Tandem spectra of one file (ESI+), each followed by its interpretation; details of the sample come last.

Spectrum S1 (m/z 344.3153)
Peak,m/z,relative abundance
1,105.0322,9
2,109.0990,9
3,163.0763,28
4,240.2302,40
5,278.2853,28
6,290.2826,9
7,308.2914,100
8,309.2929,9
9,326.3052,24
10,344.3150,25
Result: Losses from the precursor: H2O to 326.3052. Ion formula C20H42NO3+; adduct and structure open. RT = 333 s

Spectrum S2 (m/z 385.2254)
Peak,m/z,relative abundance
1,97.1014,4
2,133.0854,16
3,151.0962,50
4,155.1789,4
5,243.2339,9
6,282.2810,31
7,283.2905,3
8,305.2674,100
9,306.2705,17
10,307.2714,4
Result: Losses from the precursor: SO3 to 305.2674. Tentatively 2-[2-(2-undecoxyethoxy)ethoxy]ethyl hydrogen sulfate, CCCCCCCCCCCOCCOCCOCCOS(=O)(=O)O or a related isomer (C17H36O7S, [M+H]+). Likely class: Organic sulfuric acids and derivatives. RT = 329 s.
Possible structures for C17H36O7S [M+H]+ (probability): 2-[2-(2-undecoxyethoxy)ethoxy]ethyl hydrogen sulfate, CCCCCCCCCCCOCCOCCOCCOS(=O)(=O)O (60%) | something else (40%)

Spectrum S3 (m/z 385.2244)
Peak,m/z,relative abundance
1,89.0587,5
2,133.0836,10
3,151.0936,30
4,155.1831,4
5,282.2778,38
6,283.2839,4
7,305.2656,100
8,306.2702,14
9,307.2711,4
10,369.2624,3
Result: Losses from the precursor: SO3 to 305.2656. Tentatively 2-[2-(2-undecoxyethoxy)ethoxy]ethyl hydrogen sulfate, CCCCCCCCCCCOCCOCCOCCOS(=O)(=O)O or a related isomer (C17H36O7S, [M+H]+). Likely class: Organic sulfuric acids and derivatives. This scan alone may not settle the call. RT = 332 s.
Possible structures for C17H36O7S [M+H]+ (probability): 2-[2-(2-undecoxyethoxy)ethoxy]ethyl hydrogen sulfate, CCCCCCCCCCCOCCOCCOCCOS(=O)(=O)O (61%) | something else (39%)

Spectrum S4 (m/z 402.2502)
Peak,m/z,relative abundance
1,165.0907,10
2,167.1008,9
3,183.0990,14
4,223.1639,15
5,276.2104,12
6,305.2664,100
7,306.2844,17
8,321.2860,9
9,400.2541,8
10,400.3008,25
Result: Likely formula C17H36O7S ([M+NH4]+, ion C17H40NO7S+). This scan alone may not settle the call. RT = 335 s.
Possible structures for C17H36O7S [M+NH4]+ (probability): 2-[2-(2-undecoxyethoxy)ethoxy]ethyl hydrogen sulfate, CCCCCCCCCCCOCCOCCOCCOS(=O)(=O)O (34%) | something else (66%)

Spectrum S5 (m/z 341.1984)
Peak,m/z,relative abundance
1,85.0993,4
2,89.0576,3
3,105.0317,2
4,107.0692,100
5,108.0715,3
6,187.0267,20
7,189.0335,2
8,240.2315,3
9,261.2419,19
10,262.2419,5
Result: Losses from the precursor: SO3 to 261.2419. Tentatively 2-(2-undecoxyethoxy)ethyl hydrogen sulfate, CCCCCCCCCCCOCCOCCOS(=O)(=O)O or a related isomer (C15H32O6S, [M+H]+). Likely class: Organic sulfuric acids and derivatives. RT = 318 s.
Possible structures for C15H32O6S [M+H]+ (probability): 2-(2-undecoxyethoxy)ethyl hydrogen sulfate, CCCCCCCCCCCOCCOCCOS(=O)(=O)O (59%) | something else (41%)

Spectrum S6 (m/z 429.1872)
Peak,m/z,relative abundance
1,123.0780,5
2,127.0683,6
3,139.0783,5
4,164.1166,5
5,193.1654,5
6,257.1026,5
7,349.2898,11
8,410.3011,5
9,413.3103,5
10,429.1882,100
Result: Tentative composition C22H30NaO7+. RT = 331 s

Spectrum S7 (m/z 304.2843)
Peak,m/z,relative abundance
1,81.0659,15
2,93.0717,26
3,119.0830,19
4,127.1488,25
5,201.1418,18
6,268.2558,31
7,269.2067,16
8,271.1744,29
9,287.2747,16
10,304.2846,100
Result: Tentative composition C17H38NO3+. This scan alone may not settle the call. Some main peaks are unassigned, so the spectrum may be mixed. RT = 313 s

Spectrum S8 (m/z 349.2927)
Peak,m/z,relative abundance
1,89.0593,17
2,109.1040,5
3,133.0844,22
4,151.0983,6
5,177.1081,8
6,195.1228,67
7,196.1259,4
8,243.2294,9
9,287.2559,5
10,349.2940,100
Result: Likely formula C19H40O5 ([M+H]+, ion C19H41O5+). This scan alone may not settle the call. RT = 336 s.
Possible structures for C19H40O5 [M+H]+ (probability): 2-[2-[2-(2-undecoxyethoxy)ethoxy]ethoxy]ethanol, CCCCCCCCCCCOCCOCCOCCOCCO (31%) | 2-[2-[2-[2-(3-methyldecoxy)ethoxy]ethoxy]ethoxy]ethanol, CCCCCCCC(C)CCOCCOCCOCCOCCO (5%) | 2-[2-[2-[2-(2-methyldecoxy)ethoxy]ethoxy]ethoxy]ethanol, CCCCCCCCC(C)COCCOCCOCCOCCO (5%) | 2-[2-[2-[2-(7-methyldecoxy)ethoxy]ethoxy]ethoxy]ethanol, CCCC(C)CCCCCCOCCOCCOCCOCCO (3%) | something else (56%)

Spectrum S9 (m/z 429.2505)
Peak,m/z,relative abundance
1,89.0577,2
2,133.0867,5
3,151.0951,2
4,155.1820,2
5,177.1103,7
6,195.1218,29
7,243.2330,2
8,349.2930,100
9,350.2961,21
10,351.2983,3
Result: Losses from the precursor: SO3 to 349.2930. Tentatively CCCCCCCCCCCOCCOCCOCCOCCOS(=O)(=O)O or a related isomer (C19H40O8S, [M+H]+). Likely class: Organic sulfuric acids and derivatives. RT = 335 s.
Possible structures for C19H40O8S [M+H]+ (probability): CCCCCCCCCCCOCCOCCOCCOCCOS(=O)(=O)O (54%) | something else (46%)

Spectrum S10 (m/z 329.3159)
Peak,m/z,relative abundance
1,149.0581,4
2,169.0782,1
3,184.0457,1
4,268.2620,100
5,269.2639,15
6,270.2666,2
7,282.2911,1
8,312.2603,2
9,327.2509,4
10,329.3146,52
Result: Likely formula C19H40N2O2 ([M+H]+, ion C19H41N2O2+). This scan alone may not settle the call. RT = 328 s.
Possible structures for C19H40N2O2 [M+H]+ (probability): N,N-dimethyl-3-(tetradecanoylamino)propan-1-amine oxide, CCCCCCCCCCCCCC(=O)NCCC[N+](C)(C)[O-] (42%) | something else (58%)

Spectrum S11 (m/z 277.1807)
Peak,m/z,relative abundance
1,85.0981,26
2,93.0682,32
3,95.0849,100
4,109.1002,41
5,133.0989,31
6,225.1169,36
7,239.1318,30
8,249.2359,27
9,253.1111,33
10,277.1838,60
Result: Tentative composition C14H29O3S+. This scan alone may not settle the call. Some main peaks are unassigned, so the spectrum may be mixed. RT = 320 s

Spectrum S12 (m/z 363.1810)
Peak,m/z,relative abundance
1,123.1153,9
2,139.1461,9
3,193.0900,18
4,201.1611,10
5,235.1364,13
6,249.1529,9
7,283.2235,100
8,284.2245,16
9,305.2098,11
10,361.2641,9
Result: Losses from the precursor: SO3 to 283.2235. Likely formula C15H32O6S ([M+Na]+, ion C15H32NaO6S+). This scan alone may not settle the call. RT = 323 s.
Possible structures for C15H32O6S [M+Na]+ (probability): 2-(2-undecoxyethoxy)ethyl hydrogen sulfate, CCCCCCCCCCCOCCOCCOS(=O)(=O)O (18%) | (3-dodecoxy-2-hydroxypropyl) hydrogen sulfate, CCCCCCCCCCCCOCC(O)COS(=O)(=O)O (9%) | (2-dodecoxy-3-hydroxypropyl) hydrogen sulfate, CCCCCCCCCCCCOC(CO)COS(=O)(=O)O (3%) | something else (70%)

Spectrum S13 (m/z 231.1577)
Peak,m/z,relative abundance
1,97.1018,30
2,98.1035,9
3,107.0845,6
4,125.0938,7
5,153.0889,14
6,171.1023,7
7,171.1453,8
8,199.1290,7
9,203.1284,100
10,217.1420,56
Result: [M+H]+ of C12H22O4; best candidate, uncertain: 9-O-ethyl 1-O-methyl nonanedioate, CCOC(=O)CCCCCCCC(=O)OC. RT = 317 s.
Possible structures for C12H22O4 [M+H]+ (probability): 9-O-ethyl 1-O-methyl nonanedioate, CCOC(=O)CCCCCCCC(=O)OC (62%) | something else (38%)

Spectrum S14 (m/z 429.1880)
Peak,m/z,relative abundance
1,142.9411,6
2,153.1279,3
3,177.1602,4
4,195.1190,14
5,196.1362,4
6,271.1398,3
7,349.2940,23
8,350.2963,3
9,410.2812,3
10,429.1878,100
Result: Tentative composition C22H30NaO7+. This scan alone may not settle the call. RT = 333 s

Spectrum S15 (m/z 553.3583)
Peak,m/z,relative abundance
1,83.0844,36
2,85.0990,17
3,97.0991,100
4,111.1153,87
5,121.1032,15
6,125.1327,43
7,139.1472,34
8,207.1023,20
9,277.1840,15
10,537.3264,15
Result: By mass alone: 139.1472 C10H19+, 125.1327 C9H17+, 111.1153 C8H15+, 83.0844 C6H11+. RT = 312 s

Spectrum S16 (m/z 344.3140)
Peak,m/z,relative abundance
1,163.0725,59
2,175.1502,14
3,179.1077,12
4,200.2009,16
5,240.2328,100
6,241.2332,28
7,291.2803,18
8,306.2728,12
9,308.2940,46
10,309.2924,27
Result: Losses from the precursor: 2 H2O to 308.2940. Tentative composition C20H42NO3+. Some main peaks are unassigned, so the spectrum may be mixed. RT = 335 s

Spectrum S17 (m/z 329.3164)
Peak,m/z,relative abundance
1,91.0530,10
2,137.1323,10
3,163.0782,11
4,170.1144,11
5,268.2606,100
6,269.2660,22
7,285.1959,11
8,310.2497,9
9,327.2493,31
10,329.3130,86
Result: Ion formula C19H41N2O2+; adduct and structure open. This scan alone may not settle the call. Some main peaks are unassigned, so the spectrum may be mixed. RT = 333 s

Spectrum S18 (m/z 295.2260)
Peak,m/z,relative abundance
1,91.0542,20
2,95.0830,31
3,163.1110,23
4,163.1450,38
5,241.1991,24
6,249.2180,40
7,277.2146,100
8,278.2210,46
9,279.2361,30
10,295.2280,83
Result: Losses from the precursor: H2O to 277.2146. Ion formula C18H31O3+; adduct and structure open. RT = 319 s

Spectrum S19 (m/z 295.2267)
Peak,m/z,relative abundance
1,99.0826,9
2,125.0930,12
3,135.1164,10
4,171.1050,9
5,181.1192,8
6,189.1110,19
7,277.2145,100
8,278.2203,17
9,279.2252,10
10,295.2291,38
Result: Losses from the precursor: H2O to 277.2145. Ion formula C18H31O3+; adduct and structure open. RT = 316 s

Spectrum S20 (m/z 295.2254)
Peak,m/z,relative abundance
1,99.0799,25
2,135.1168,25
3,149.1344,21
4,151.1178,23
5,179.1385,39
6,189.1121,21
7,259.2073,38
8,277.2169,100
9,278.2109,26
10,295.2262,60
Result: Ion formula C18H31O3+; adduct and structure open. RT = 321 s

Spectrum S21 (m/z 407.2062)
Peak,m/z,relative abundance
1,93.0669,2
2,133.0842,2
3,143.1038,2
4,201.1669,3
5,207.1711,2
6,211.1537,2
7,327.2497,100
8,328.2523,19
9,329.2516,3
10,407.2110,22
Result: Losses from the precursor: SO3 to 327.2497. Likely formula C17H36O7S ([M+Na]+, ion C17H36NaO7S+). RT = 328 s.
Possible structures for C17H36O7S [M+Na]+ (probability): 2-[2-(2-undecoxyethoxy)ethoxy]ethyl hydrogen sulfate, CCCCCCCCCCCOCCOCCOCCOS(=O)(=O)O (45%) | something else (55%)

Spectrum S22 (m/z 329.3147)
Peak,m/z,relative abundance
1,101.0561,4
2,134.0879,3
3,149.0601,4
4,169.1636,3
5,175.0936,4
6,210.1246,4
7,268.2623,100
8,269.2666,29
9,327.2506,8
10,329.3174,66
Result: Ion formula C19H41N2O2+; adduct and structure open. This scan alone may not settle the call. RT = 330 s.
Possible structures for C19H40N2O2 [M+H]+ (probability): N,N-dimethyl-3-(tetradecanoylamino)propan-1-amine oxide, CCCCCCCCCCCCCC(=O)NCCC[N+](C)(C)[O-] (25%) | something else (75%)

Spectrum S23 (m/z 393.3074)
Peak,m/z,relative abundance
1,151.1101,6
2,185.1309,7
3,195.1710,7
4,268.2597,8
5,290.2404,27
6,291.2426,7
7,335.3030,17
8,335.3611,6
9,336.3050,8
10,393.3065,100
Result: Tentative composition C21H42N2NaO3+. This scan alone may not settle the call. RT = 315 s

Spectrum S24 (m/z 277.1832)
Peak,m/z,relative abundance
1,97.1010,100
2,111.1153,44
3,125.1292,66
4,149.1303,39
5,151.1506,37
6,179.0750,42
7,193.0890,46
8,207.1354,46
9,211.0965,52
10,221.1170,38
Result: Tentative composition C14H29O3S+. This scan alone may not settle the call. Some main peaks are unassigned, so the spectrum may be mixed. RT = 318 s

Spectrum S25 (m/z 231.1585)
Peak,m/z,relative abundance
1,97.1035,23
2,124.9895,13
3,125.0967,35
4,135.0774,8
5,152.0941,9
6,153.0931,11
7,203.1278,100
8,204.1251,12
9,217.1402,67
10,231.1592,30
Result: Losses from the precursor: C2H4 to 203.1278. Tentative composition C12H23O4+. This scan alone may not settle the call. RT = 318 s.
Possible structures for C12H22O4 [M+H]+ (probability): 9-O-ethyl 1-O-methyl nonanedioate, CCOC(=O)CCCCCCCC(=O)OC (13%) | ethyl 5-acetyloxyoctanoate, CCCC(CCCC(=O)OCC)OC(C)=O (4%) | something else (83%)

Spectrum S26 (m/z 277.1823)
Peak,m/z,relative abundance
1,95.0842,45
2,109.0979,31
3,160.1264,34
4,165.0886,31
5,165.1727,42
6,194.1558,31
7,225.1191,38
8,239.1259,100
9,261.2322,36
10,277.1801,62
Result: Tentative composition C14H29O3S+. This scan alone may not settle the call. Some main peaks are unassigned, so the spectrum may be mixed. RT = 322 s

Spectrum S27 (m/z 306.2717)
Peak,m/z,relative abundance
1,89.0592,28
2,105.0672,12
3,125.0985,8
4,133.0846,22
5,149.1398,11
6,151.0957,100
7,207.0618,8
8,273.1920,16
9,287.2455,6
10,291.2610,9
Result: Tentative composition C17H37O4+. The selected precursor is its M+1 isotope peak. RT = 335 s

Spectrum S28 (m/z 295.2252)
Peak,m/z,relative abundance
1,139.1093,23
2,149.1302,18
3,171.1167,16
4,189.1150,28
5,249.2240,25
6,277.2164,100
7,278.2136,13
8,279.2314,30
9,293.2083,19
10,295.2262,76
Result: Losses from the precursor: H2O to 277.2164. Ion formula C18H31O3+; adduct and structure open. RT = 315 s

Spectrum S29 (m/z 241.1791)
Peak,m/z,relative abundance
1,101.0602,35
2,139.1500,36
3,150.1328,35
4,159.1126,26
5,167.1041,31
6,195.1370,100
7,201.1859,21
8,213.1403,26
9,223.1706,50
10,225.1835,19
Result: Losses from the precursor: C2H6O to 195.1370. Tentative composition C14H25O3+. RT = 311 s.
Possible structures for C14H24O3 [M+H]+ (probability): 5-hexyl-2-[(1R)-1-hydroxy-2-methylpropyl]furan-3-one, CCCCCCC1=CC(=O)C(C(O)C(C)C)O1 (12%) | ethyl 4-(3-ethoxycyclohex-2-en-1-yl)butanoate, CCOC(=O)CCCC1C=C(OCC)CCC1 (5%) | something else (83%)

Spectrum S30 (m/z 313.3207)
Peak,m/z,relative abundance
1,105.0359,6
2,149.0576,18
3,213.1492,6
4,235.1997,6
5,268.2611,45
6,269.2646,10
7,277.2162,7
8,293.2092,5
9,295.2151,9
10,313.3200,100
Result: Tentative composition C19H41N2O+. RT = 333 s

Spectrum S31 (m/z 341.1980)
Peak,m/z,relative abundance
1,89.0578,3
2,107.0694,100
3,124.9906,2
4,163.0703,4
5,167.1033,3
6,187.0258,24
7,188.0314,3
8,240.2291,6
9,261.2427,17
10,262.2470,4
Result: Losses from the precursor: SO3 to 261.2427. Tentatively 2-(2-undecoxyethoxy)ethyl hydrogen sulfate, CCCCCCCCCCCOCCOCCOS(=O)(=O)O or a related isomer (C15H32O6S, [M+H]+). Likely class: Organic sulfuric acids and derivatives. This scan alone may not settle the call. RT = 317 s.
Possible structures for C15H32O6S [M+H]+ (probability): 2-(2-undecoxyethoxy)ethyl hydrogen sulfate, CCCCCCCCCCCOCCOCCOS(=O)(=O)O (60%) | something else (40%)

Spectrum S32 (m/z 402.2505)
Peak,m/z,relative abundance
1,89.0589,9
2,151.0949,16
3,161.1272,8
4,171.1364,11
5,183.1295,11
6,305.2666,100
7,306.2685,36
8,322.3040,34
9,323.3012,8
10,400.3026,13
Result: Likely formula C17H36O7S ([M+NH4]+, ion C17H40NO7S+). This scan alone may not settle the call. RT = 334 s.
Possible structures for C17H36O7S [M+NH4]+ (probability): 2-[2-(2-undecoxyethoxy)ethoxy]ethyl hydrogen sulfate, CCCCCCCCCCCOCCOCCOCCOS(=O)(=O)O (34%) | something else (66%)

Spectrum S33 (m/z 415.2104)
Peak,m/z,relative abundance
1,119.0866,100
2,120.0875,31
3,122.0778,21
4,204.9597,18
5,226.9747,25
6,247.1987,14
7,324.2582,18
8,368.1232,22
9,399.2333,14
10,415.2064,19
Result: Tentative composition C24H31O6+. This scan alone may not settle the call. Some main peaks are unassigned, so the spectrum may be mixed. RT = 317 s

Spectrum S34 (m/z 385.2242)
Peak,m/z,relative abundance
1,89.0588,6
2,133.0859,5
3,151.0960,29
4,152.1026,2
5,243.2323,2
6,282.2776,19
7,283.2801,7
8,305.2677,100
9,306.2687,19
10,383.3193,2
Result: Losses from the precursor: SO3 to 305.2677. Tentatively 2-[2-(2-undecoxyethoxy)ethoxy]ethyl hydrogen sulfate, CCCCCCCCCCCOCCOCCOCCOS(=O)(=O)O or a related isomer (C17H36O7S, [M+H]+). Likely class: Organic sulfuric acids and derivatives. This scan alone may not settle the call. RT = 328 s.
Possible structures for C17H36O7S [M+H]+ (probability): 2-[2-(2-undecoxyethoxy)ethoxy]ethyl hydrogen sulfate, CCCCCCCCCCCOCCOCCOCCOS(=O)(=O)O (62%) | something else (38%)

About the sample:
Organism or sample type: Homo sapiens
Acquired on: maXis
Preparation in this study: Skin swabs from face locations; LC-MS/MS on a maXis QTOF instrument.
Treatment: Colgate facial cleanser
Time: day 1, 0 hours after first use
Material: facial skin swab
Study: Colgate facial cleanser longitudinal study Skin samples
